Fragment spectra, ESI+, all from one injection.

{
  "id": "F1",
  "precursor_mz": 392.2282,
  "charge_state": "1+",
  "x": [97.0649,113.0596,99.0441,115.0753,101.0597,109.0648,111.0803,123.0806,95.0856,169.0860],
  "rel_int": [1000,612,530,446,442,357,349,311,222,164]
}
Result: Ion formula probably C18H34NO8+. Observed at 658 s.
Annotated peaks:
- 95.0856 C7H11+
- 97.0649 C6H9O+
- 99.0441 C5H7O2+
- 101.0597 C5H9O2+
- 109.0648 C7H9O+
- 111.0803 C7H11O+
- 113.0596 C6H9O2+
- 115.0753 C6H11O2+
- 123.0806 C8H11O+
- 169.0860 C9H13O3+

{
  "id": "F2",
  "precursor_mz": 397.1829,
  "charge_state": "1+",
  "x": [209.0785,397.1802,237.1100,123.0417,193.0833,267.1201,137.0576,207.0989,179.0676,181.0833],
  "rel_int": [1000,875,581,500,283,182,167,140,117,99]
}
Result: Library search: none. Tentative formulas, best first: C18H30NaO8+, score 0.22. Observed at 659 s.

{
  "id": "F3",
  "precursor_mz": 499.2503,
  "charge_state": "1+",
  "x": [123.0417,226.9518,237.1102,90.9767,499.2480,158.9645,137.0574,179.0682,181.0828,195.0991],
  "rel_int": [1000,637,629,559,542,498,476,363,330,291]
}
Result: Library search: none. Formula: undetermined. Observed at 659 s.

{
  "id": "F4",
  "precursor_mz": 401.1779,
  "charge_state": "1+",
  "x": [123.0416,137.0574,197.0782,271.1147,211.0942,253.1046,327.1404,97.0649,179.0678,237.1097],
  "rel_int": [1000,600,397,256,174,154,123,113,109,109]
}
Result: Ion C17H30NaO9+, likely [M+Na]+ of C17H30O9; structure open. Observed at 660 s.
Annotated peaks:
- 97.0649 C6H9O+
- 123.0416 C5H8NaO2+
- 137.0574 C6H10NaO2+
- 179.0678 C8H12NaO3+
- 197.0782 C8H14NaO4+
- 211.0942 C9H16NaO4+
- 237.1097 C11H18NaO4+
- 253.1046 C11H18NaO5+
- 271.1147 C11H20NaO6+
- 327.1404 C14H24NaO7+ (loss of C3H6O2)

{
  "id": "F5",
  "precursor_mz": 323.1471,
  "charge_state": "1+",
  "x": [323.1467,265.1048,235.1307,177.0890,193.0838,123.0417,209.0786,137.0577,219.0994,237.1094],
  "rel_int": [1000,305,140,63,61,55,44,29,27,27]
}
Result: Ion C15H24NaO6+, likely [M+Na]+ of C15H24O6; structure open. Observed at 660 s.
Annotated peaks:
- 123.0417 C5H8NaO2+
- 137.0577 C6H10NaO2+
- 177.0890 C9H14NaO2+
- 193.0838 C9H14NaO3+
- 209.0786 C9H14NaO4+
- 219.0994 C11H16NaO3+
- 235.1307 C12H20NaO3+ (loss of C3H4O3)
- 237.1094 C11H18NaO4+ (loss of C4H6O2)
- 265.1048 C12H18NaO5+ (loss of C3H6O)
- 323.1467 C15H24NaO6+ (precursor)

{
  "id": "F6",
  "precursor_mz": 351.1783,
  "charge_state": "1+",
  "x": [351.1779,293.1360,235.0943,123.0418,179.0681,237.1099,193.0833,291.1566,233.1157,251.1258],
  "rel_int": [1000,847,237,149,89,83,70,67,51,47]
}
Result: Ion C17H28NaO6+, likely [M+Na]+ of C17H28O6; structure open. Observed at 660 s.
Annotated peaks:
- 123.0418 C5H8NaO2+
- 179.0681 C8H12NaO3+
- 193.0833 C9H14NaO3+
- 233.1157 C12H18NaO3+
- 235.0943 C11H16NaO4+
- 237.1099 C11H18NaO4+
- 251.1258 C12H20NaO4+
- 291.1566 C15H24NaO4+ (loss of C2H4O2)
- 293.1360 C14H22NaO5+ (loss of C3H6O)
- 351.1779 C17H28NaO6+ (precursor)

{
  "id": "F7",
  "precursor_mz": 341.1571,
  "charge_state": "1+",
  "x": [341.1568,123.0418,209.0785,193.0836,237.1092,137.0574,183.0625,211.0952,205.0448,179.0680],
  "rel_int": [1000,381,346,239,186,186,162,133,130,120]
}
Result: Ion C15H26NaO7+, likely [M+Na]+ of C15H26O7; structure open. Observed at 660 s.
Annotated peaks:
- 123.0418 C5H8NaO2+
- 137.0574 C6H10NaO2+
- 179.0680 C8H12NaO3+
- 183.0625 C7H12NaO4+
- 193.0836 C9H14NaO3+
- 209.0785 C9H14NaO4+
- 237.1092 C11H18NaO4+
- 341.1568 C15H26NaO7+ (precursor)

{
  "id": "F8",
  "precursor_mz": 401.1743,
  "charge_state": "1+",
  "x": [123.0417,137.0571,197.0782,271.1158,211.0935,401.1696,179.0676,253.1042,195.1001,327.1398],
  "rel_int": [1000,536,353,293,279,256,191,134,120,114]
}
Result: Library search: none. Formula: undetermined. Observed at 661 s.

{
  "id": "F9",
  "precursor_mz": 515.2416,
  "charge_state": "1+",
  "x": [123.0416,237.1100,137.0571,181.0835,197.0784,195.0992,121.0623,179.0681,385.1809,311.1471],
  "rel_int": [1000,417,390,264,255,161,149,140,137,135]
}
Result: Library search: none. Formula: undetermined. Observed at 661 s.

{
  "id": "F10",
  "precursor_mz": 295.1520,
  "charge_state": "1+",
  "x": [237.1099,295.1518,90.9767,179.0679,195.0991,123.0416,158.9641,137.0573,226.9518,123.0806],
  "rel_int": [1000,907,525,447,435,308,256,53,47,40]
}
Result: Ion formula probably C14H24NaO5+. Observed at 662 s.
Annotated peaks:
- 123.0416 C5H8NaO2+
- 123.0806 C8H11O+
- 137.0573 C6H10NaO2+
- 179.0679 C8H12NaO3+
- 195.0991 C9H16NaO3+
- 237.1099 C11H18NaO4+ (loss of C3H6O)
- 295.1518 C14H24NaO5+ (precursor)

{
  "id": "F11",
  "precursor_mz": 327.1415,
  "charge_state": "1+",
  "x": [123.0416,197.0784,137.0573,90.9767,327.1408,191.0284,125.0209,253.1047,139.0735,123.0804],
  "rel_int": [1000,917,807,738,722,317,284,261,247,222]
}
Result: Ion C14H24NaO7+, likely [M+Na]+ of C14H24O7; structure open. Observed at 662 s.
Annotated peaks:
- 123.0416 C5H8NaO2+
- 123.0804 C8H11O+
- 125.0209 C4H6NaO3+
- 137.0573 C6H10NaO2+
- 139.0735 C6H12NaO2+
- 197.0784 C8H14NaO4+
- 253.1047 C11H18NaO5+ (loss of C3H6O2)
- 327.1408 C14H24NaO7+ (precursor)

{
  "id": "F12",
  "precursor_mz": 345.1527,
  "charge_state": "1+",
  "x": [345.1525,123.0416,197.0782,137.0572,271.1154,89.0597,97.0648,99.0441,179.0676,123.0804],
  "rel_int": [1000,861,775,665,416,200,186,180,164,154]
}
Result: Ion C14H26NaO8+, likely [M+Na]+ of C14H26O8; structure open. Observed at 662 s.
Annotated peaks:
- 89.0597 C4H9O2+
- 97.0648 C6H9O+
- 99.0441 C5H7O2+
- 123.0416 C5H8NaO2+
- 123.0804 C8H11O+
- 137.0572 C6H10NaO2+
- 179.0676 C8H12NaO3+
- 197.0782 C8H14NaO4+
- 271.1154 C11H20NaO6+ (loss of C3H6O2)
- 345.1525 C14H26NaO8+ (precursor)

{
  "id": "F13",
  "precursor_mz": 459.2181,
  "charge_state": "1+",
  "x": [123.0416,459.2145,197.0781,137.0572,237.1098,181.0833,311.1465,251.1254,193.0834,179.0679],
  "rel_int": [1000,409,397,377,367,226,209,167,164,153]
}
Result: Ion formula probably C20H36NaO10+. This ion alone may not settle the call. Observed at 663 s.
Annotated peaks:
- 123.0416 C5H8NaO2+
- 137.0572 C6H10NaO2+
- 179.0679 C8H12NaO3+
- 181.0833 C8H14NaO3+
- 193.0834 C9H14NaO3+
- 197.0781 C8H14NaO4+
- 237.1098 C11H18NaO4+
- 251.1254 C12H20NaO4+
- 311.1465 C14H24NaO6+

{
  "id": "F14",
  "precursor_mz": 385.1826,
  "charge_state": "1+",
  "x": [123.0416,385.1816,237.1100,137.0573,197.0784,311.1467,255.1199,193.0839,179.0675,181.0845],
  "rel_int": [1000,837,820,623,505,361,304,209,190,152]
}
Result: Ion formula probably C17H30NaO8+. Observed at 664 s.
Annotated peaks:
- 123.0416 C5H8NaO2+
- 137.0573 C6H10NaO2+
- 179.0675 C8H12NaO3+
- 181.0845 C8H14NaO3+
- 193.0839 C9H14NaO3+
- 197.0784 C8H14NaO4+
- 237.1100 C11H18NaO4+
- 255.1199 C11H20NaO5+
- 311.1467 C14H24NaO6+ (loss of C3H6O2)
- 385.1816 C17H30NaO8+ (precursor)

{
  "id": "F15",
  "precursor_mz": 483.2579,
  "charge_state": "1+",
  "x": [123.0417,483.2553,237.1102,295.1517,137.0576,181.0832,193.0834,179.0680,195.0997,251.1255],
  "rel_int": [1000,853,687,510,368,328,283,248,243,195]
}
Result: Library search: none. Formula: undetermined. Observed at 664 s.

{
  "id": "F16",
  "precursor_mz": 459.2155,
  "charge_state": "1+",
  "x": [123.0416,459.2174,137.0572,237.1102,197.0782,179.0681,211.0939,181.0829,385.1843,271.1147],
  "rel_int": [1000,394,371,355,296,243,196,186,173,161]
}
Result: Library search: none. Formula: undetermined. Observed at 665 s.

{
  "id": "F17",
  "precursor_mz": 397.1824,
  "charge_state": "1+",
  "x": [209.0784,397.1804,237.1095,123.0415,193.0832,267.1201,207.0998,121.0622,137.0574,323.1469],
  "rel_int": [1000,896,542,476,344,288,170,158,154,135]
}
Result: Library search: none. Tentative formulas, best first: C18H30NaO8+, score 0.13. Observed at 665 s.

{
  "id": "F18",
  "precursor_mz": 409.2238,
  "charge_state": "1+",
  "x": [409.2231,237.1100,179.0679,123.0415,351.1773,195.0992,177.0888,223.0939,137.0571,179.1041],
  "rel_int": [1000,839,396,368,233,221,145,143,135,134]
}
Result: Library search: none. Formula: undetermined. Observed at 666 s.

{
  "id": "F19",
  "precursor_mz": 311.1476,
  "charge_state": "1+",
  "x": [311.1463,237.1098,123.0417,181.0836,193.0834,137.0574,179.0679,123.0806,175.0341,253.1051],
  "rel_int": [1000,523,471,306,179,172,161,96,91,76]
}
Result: Ion C14H24NaO6+, likely [M+Na]+ of C14H24O6; structure open. Observed at 666 s.
Annotated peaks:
- 123.0417 C5H8NaO2+
- 123.0806 C8H11O+
- 137.0574 C6H10NaO2+
- 179.0679 C8H12NaO3+
- 181.0836 C8H14NaO3+
- 193.0834 C9H14NaO3+
- 237.1098 C11H18NaO4+ (loss of C3H6O2)
- 253.1051 C11H18NaO5+ (loss of C3H6O)
- 311.1463 C14H24NaO6+ (precursor)

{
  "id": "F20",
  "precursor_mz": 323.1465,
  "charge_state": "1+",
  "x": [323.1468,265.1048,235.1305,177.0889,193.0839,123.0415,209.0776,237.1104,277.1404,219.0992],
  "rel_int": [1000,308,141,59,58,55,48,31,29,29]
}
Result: Ion C15H24NaO6+, likely [M+Na]+ of C15H24O6; structure open. Observed at 666 s.
Annotated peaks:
- 123.0415 C5H8NaO2+
- 177.0889 C9H14NaO2+
- 193.0839 C9H14NaO3+
- 209.0776 C9H14NaO4+
- 219.0992 C11H16NaO3+
- 235.1305 C12H20NaO3+ (loss of C3H4O3)
- 237.1104 C11H18NaO4+ (loss of C4H6O2)
- 265.1048 C12H18NaO5+ (loss of C3H6O)
- 277.1404 C14H22NaO4+ (loss of CH2O2)
- 323.1468 C15H24NaO6+ (precursor)

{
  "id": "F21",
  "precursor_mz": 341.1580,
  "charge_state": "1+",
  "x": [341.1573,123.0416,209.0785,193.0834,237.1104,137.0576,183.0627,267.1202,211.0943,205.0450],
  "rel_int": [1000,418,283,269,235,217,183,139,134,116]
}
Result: Ion C15H26NaO7+, likely [M+Na]+ of C15H26O7; structure open. Observed at 667 s.
Annotated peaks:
- 123.0416 C5H8NaO2+
- 137.0576 C6H10NaO2+
- 183.0627 C7H12NaO4+
- 193.0834 C9H14NaO3+
- 209.0785 C9H14NaO4+
- 211.0943 C9H16NaO4+
- 237.1104 C11H18NaO4+
- 267.1202 C12H20NaO5+ (loss of C3H6O2)
- 341.1573 C15H26NaO7+ (precursor)

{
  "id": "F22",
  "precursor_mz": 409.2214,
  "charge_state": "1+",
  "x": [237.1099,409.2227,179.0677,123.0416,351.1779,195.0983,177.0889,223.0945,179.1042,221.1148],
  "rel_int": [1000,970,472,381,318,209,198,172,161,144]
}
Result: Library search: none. Formula: undetermined. Observed at 667 s.

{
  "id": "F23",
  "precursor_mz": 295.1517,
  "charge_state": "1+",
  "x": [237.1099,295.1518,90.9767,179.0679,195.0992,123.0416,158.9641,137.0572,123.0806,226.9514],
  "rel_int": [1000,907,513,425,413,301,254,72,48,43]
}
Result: Ion formula probably C14H24NaO5+. Observed at 668 s.
Annotated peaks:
- 123.0416 C5H8NaO2+
- 123.0806 C8H11O+
- 137.0572 C6H10NaO2+
- 179.0679 C8H12NaO3+
- 195.0992 C9H16NaO3+
- 237.1099 C11H18NaO4+ (loss of C3H6O)
- 295.1518 C14H24NaO5+ (precursor)

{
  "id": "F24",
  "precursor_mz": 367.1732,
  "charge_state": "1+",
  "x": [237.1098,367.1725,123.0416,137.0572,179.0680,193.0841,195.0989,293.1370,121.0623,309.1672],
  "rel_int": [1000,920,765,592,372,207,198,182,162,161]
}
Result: Ion C17H28NaO7+, likely [M+Na]+ of C17H28O7; structure open. Observed at 669 s.
Annotated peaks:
- 121.0623 C6H10NaO+
- 123.0416 C5H8NaO2+
- 137.0572 C6H10NaO2+
- 179.0680 C8H12NaO3+
- 193.0841 C9H14NaO3+
- 195.0989 C9H16NaO3+
- 237.1098 C11H18NaO4+
- 293.1370 C14H22NaO5+ (loss of C3H6O2)
- 309.1672 C15H26NaO5+ (loss of C2H2O2)
- 367.1725 C17H28NaO7+ (precursor)

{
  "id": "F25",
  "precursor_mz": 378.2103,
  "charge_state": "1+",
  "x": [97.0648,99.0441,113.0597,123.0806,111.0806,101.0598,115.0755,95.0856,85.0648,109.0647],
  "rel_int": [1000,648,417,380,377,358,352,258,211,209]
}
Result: Ion formula probably C17H32NO8+. A better scan would help confirm this. Observed at 669 s.
Annotated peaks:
- 85.0648 C5H9O+
- 95.0856 C7H11+
- 97.0648 C6H9O+
- 99.0441 C5H7O2+
- 101.0598 C5H9O2+
- 109.0647 C7H9O+
- 111.0806 C7H11O+
- 113.0597 C6H9O2+
- 115.0755 C6H11O2+
- 123.0806 C8H11O+

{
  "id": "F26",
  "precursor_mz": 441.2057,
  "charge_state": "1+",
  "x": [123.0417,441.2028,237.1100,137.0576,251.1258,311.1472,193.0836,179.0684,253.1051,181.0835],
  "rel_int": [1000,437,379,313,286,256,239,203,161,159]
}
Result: Probably not a sample metabolite as such: magnesium adduct ion, MgC17H34N2O8Na+. Observed at 669 s.

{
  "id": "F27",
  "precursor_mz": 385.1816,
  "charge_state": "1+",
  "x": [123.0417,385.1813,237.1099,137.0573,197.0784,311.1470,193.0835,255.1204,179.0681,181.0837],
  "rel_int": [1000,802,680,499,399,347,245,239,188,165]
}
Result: Ion formula probably C17H30NaO8+. Observed at 669 s.
Annotated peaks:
- 123.0417 C5H8NaO2+
- 137.0573 C6H10NaO2+
- 179.0681 C8H12NaO3+
- 181.0837 C8H14NaO3+
- 193.0835 C9H14NaO3+
- 197.0784 C8H14NaO4+
- 237.1099 C11H18NaO4+
- 255.1204 C11H20NaO5+
- 311.1470 C14H24NaO6+ (loss of C3H6O2)
- 385.1813 C17H30NaO8+ (precursor)

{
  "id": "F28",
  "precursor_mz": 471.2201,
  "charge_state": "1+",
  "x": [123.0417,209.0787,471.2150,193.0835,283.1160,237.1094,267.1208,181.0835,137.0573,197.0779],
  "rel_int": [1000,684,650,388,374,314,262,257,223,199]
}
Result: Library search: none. Tentative formulas, best first: C21H36NaO10+, score 0.30. Observed at 670 s.

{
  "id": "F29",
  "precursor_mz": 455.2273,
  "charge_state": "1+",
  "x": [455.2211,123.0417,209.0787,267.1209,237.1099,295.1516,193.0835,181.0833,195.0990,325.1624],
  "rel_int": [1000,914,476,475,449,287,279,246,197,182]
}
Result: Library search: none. Formula: undetermined. Observed at 670 s.

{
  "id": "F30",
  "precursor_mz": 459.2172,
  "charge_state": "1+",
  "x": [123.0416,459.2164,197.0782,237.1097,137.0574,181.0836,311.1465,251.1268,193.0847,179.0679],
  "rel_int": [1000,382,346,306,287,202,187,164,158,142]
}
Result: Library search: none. Formula: undetermined. Observed at 670 s.

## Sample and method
Sample origin: Escherichia coli
Mass spectrometer: Q Exactive
Preparation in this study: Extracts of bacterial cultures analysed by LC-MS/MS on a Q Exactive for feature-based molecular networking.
Run details: strain: Nissle
Data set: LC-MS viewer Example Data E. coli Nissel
